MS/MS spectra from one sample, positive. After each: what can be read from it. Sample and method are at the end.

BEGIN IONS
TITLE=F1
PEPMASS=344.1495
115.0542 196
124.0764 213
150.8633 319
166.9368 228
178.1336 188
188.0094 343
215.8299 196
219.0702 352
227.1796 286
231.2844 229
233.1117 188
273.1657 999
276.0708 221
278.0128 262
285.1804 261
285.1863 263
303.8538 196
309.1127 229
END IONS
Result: Neutral losses: H2O + NH3 to 309.1127. Small ions: 115.0542 C9H7+. It comes off at 5.5 min. Collision energy 15.

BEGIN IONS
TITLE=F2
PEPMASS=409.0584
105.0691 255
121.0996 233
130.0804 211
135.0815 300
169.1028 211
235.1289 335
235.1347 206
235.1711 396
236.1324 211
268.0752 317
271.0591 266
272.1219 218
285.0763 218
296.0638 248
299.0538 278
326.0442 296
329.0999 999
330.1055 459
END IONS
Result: Neutral losses: SO3 to 329.0999. Small ions: 135.0815 C9H11O+. It comes off at 6.1 min. Collision energy 15.

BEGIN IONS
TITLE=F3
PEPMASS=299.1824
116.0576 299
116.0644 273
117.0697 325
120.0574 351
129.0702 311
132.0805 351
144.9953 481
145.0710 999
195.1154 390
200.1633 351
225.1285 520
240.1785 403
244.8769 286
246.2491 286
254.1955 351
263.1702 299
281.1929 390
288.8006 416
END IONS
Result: Small ions: 129.0702 C10H9+. It comes off at 7.6 min. Collision energy 15.

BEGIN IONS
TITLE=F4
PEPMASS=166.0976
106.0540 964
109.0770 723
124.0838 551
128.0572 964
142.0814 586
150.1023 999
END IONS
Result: Tentative composition C8H12N3O+. This ion alone may not settle the call. The spectrum may be mixed. It comes off at 12.5 min. Collision energy 15.

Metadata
Instrument: Waters SYNAPT G2-S
